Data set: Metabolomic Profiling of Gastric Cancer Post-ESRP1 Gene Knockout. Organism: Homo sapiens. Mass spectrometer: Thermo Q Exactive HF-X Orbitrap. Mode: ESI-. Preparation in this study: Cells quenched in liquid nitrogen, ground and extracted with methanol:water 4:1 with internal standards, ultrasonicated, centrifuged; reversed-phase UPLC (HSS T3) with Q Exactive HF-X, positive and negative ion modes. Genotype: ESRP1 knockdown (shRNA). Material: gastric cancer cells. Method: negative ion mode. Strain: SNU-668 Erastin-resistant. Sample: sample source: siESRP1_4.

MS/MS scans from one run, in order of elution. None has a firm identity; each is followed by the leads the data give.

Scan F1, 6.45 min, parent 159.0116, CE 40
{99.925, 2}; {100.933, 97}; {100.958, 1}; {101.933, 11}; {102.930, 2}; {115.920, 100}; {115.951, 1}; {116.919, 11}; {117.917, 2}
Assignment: Likely inorganic or metal-containing ion. The spectrum may be mixed.

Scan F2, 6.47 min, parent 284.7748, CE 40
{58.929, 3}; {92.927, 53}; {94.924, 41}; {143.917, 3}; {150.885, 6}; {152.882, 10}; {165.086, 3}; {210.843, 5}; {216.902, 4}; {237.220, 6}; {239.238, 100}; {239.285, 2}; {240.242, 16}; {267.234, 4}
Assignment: Likely inorganic or metal-containing ion. The spectrum may be mixed.

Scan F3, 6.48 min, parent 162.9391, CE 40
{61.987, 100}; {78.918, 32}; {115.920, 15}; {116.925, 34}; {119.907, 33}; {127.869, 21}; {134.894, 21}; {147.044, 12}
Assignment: Likely inorganic or metal-containing ion. The spectrum may be mixed.

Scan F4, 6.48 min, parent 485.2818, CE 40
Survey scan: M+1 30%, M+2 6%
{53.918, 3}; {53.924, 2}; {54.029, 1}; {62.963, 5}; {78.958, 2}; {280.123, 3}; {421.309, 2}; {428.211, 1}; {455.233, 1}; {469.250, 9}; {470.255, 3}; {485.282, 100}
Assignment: Best ion formula, uncertain: C29H42O4P-.

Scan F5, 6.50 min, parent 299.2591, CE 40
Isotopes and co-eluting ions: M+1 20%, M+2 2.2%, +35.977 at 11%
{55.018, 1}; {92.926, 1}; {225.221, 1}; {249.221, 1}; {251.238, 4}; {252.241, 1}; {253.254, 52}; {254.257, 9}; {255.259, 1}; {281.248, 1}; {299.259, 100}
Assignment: Ion formula C18H35O3-; adduct and structure open. This scan alone may not settle the call.

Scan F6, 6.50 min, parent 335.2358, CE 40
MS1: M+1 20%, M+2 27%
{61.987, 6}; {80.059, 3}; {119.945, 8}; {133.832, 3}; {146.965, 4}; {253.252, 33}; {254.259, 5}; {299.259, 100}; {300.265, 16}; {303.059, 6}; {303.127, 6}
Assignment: Ion formula C18H36ClO3-; adduct and structure open.

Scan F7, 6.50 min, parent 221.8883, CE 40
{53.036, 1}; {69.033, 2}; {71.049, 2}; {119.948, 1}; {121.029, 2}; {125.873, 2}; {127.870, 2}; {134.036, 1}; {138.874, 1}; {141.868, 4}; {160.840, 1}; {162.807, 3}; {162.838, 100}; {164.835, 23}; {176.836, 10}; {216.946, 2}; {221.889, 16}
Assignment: Likely inorganic or metal-containing ion.

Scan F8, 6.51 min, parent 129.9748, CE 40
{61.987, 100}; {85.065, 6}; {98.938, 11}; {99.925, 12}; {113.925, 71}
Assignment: Likely inorganic or metal-containing ion.

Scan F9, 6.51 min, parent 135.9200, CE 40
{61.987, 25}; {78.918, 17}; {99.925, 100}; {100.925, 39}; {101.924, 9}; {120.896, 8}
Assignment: Likely inorganic or metal-containing ion. The spectrum may be mixed.

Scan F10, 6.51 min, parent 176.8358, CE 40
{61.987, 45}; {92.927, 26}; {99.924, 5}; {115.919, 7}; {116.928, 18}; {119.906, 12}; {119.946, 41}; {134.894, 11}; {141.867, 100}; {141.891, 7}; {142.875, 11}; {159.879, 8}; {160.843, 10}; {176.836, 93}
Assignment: Likely inorganic or metal-containing ion.

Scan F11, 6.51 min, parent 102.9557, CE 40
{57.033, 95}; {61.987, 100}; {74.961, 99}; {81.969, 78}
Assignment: Likely inorganic or metal-containing ion.

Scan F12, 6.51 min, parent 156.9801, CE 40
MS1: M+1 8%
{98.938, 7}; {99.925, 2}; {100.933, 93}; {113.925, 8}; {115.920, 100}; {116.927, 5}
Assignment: Likely inorganic or metal-containing ion.

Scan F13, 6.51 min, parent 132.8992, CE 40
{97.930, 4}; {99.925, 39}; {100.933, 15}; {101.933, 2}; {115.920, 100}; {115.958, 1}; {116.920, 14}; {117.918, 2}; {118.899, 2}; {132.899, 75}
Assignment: Likely inorganic or metal-containing ion. The spectrum may be mixed.

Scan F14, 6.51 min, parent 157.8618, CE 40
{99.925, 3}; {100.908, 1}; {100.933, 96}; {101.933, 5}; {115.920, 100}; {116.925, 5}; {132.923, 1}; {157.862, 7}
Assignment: Likely inorganic or metal-containing ion.

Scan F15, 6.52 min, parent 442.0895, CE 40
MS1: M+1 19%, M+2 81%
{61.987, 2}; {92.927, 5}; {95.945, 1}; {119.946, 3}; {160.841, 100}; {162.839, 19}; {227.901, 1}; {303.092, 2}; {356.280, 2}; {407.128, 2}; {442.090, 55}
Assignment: Likely inorganic or metal-containing ion.

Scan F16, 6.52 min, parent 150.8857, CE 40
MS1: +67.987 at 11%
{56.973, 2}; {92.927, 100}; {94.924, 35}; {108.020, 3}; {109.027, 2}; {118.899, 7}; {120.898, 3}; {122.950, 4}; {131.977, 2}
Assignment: Likely inorganic or metal-containing ion.
